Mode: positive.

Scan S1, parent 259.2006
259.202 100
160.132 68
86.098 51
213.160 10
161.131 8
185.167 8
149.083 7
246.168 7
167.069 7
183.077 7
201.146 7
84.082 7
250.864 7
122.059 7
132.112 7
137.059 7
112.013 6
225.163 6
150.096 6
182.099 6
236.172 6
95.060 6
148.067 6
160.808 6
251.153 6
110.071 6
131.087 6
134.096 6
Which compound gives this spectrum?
Ion formula C13H27N2O3+; adduct and structure open. This scan alone may not settle the call. Eluted at 3.0 min.

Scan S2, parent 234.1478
216.138 100 C14H18NO+ (H2O lost)
201.113 60
234.149 48 C14H20NO2+ precursor
215.128 14
217.141 13
172.075 11 C11H10NO+ (C3H10O lost)
186.094 11
202.117 9
188.104 7
173.086 6
157.086 6
151.112 6 C10H15O+ (C4H5NO lost)
189.105 5
161.093 5
179.105 4
197.113 4
162.054 3
107.085 3
162.102 3
158.065 3
160.119 3
What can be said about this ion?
Ion formula C14H20NO2+; adduct and structure open. This scan alone may not settle the call. Eluted at 3.0 min.

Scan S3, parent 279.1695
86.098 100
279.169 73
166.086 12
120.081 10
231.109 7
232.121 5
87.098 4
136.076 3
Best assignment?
Tentative composition C15H23N2O3+. Eluted at 3.1 min.

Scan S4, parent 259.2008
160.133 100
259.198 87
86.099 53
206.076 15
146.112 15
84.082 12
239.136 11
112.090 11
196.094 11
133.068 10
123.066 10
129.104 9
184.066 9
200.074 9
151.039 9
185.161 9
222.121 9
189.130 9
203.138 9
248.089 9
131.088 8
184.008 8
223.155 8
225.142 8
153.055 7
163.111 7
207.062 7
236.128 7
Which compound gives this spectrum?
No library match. No formula scored well. Small ions: 160.133 C8H18NO2+. Eluted at 3.1 min.

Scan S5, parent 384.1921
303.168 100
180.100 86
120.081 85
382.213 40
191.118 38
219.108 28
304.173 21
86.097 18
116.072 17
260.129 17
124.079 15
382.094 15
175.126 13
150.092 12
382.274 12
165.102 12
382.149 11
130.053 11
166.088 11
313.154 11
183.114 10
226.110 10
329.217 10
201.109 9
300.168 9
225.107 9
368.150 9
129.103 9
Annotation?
Tentative composition C21H26N3O4+. This scan alone may not settle the call. Eluted at 3.1 min.

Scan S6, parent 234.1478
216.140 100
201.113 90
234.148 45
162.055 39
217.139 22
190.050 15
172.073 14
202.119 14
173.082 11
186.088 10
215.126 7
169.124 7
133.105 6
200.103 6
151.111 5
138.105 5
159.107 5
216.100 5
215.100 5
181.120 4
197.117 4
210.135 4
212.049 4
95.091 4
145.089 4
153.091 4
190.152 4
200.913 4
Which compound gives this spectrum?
Ion formula C14H20NO2+; adduct and structure open. This scan alone may not settle the call. Eluted at 3.1 min.

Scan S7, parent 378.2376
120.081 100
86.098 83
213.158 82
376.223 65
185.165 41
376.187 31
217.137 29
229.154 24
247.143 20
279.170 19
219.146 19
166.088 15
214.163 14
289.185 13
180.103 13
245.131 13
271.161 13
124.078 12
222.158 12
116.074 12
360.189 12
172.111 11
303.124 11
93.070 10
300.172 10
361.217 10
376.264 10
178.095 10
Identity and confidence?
Ion formula C20H32N3O4+; adduct and structure open. This scan alone may not settle the call. Eluted at 3.1 min.

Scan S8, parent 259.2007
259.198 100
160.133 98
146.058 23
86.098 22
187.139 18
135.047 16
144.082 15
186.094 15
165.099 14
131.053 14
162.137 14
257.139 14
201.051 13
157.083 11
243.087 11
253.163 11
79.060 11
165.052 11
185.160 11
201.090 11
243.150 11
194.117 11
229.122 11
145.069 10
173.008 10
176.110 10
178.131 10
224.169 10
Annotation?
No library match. No formula scored well. Small ions: 160.133 C8H18NO2+. Eluted at 3.1 min.

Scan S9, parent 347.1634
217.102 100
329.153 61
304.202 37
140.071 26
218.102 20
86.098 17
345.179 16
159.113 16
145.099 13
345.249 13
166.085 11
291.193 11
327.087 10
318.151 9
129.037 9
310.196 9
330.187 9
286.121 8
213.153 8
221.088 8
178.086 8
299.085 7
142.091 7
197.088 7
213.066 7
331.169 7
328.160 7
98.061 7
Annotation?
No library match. No formula scored well. Precursor loses H2O to 329.153. Small ions: 159.113 C7H15N2O2+, 140.071 C7H10NO2+. Eluted at 3.1 min.

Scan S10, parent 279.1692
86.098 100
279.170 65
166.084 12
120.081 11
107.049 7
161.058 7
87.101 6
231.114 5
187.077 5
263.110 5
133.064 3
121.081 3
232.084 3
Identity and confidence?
Ion formula C15H23N2O3+; adduct and structure open. This scan alone may not settle the call. Eluted at 3.1 min.

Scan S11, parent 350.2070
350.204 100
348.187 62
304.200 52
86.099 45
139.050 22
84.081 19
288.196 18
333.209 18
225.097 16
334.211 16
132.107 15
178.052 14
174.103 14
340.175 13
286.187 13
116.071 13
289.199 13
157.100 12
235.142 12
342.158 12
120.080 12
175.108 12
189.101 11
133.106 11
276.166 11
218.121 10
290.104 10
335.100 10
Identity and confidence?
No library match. No formula scored well. Small ions: 139.050 C6H7N2O2+, 120.080 C8H10N+, 116.071 C5H10NO2+, 84.081 C5H10N+. Commonly read as 120.080 (phenylalanine immonium), 84.081 (lysine or pipecolate immonium), though other structures fit. Eluted at 3.1 min.

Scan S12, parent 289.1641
235.132 100 C14H19O3+ (3 H2O lost)
253.142 94 C14H21O4+ (2 H2O lost)
217.119 68
211.133 38 C12H19O3+ (C2H6O3 lost)
175.112 33 C12H15O+
207.139 27 C13H19O2+ (CH6O4 lost)
229.139 23
193.125 23
218.123 21
254.146 21
271.151 20
169.121 20
272.166 16
236.133 16
107.089 15
189.124 14
139.074 14
121.065 14 C8H9O+
110.072 13
157.085 11 C8H13O3+
147.115 11
93.072 10
132.081 10
95.050 10 C6H7O+
143.071 10 C7H11O3+
171.119 10
163.097 9 C7H15O4+
173.080 9
Which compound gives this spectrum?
Ion C14H25O6+, likely [M+H]+ of C14H24O6; structure open. Eluted at 3.1 min.

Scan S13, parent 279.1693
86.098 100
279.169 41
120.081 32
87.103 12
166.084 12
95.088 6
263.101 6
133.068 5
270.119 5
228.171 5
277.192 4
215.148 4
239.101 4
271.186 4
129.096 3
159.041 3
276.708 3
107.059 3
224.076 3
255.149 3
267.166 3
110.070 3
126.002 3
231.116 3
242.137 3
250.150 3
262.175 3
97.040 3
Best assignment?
Ion C15H23N2O3+, likely [M+H]+ of C15H22N2O3; structure open. Eluted at 3.1 min.

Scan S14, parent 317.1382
281.116 100 C18H17O3+ (2 H2O lost)
133.065 43 C9H9O+
107.051 35
282.123 25
161.060 24 C10H9O2+
187.077 18
263.106 16 C18H15O2+ (3 H2O lost)
179.068 10
145.064 9 C10H9O+
205.081 9
116.072 8
302.121 7
217.099 6
129.107 6
159.078 6
269.188 6
298.114 6
317.142 6 C18H21O5+ precursor
132.101 5
252.161 5
245.096 5 C18H13O+ (H8O4 lost)
239.107 5 C16H15O2+ (C2H6O3 lost)
86.100 5
288.169 5
146.066 5
119.047 5
167.094 5
188.068 5
Which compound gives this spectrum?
Tentative composition C18H21O5+. This scan alone may not settle the call. Eluted at 3.1 min.

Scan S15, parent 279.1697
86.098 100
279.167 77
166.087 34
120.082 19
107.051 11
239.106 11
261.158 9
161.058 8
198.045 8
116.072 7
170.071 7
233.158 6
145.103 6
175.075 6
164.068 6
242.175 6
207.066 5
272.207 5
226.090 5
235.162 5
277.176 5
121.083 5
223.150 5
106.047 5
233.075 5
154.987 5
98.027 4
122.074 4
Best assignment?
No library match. No formula scored well. Small ions: 166.087 C9H12NO2+. Eluted at 3.2 min.

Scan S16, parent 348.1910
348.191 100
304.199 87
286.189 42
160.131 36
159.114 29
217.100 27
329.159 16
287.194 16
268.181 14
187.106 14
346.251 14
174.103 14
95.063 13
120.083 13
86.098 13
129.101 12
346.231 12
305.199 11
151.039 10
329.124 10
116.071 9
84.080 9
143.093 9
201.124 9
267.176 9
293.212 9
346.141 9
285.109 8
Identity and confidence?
Tentative composition C18H26N3O4+. Another ion of the same compound would help confirm this. Eluted at 3.2 min.

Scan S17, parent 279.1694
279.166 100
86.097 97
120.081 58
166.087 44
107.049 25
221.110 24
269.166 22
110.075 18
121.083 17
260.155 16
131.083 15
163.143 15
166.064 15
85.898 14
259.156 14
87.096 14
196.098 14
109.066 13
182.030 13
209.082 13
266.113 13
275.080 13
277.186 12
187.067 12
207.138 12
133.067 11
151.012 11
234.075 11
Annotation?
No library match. No formula scored well. Small ions: 166.087 C9H12NO2+, 120.081 C8H10N+. Commonly read as 120.081 (phenylalanine immonium), though other structures fit. Eluted at 3.2 min.

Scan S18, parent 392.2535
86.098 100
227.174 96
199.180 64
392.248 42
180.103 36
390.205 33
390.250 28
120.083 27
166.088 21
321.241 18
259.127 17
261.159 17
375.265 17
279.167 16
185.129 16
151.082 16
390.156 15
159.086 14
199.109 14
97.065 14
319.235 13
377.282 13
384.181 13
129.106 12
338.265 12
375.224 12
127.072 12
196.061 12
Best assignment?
Ion formula C21H34N3O4+; adduct and structure open. Eluted at 3.2 min.

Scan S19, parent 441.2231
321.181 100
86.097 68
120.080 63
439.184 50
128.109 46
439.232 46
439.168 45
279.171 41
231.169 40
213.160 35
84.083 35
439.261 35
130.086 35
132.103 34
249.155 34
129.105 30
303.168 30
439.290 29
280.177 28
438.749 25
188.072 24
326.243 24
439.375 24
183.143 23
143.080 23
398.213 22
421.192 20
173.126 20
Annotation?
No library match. No formula scored well. Precursor loses C6H10O5 to 279.171. Small ions: 132.103 C6H14NO2+, 120.080 C8H10N+, 86.097 C5H12N+. Commonly read as 120.080 (phenylalanine immonium), 86.097 (leucine or isoleucine immonium), though other structures fit. Eluted at 3.2 min.

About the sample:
Organism or sample type: Mus musculus
Mass spectrometer: maXis
Treatment: normal chow diet
Extract: ethanol-water (9:1)
Time: 2-3 months
Method: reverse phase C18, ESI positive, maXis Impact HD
Material: feces
Antibiotics: none
Strain: FVB
Data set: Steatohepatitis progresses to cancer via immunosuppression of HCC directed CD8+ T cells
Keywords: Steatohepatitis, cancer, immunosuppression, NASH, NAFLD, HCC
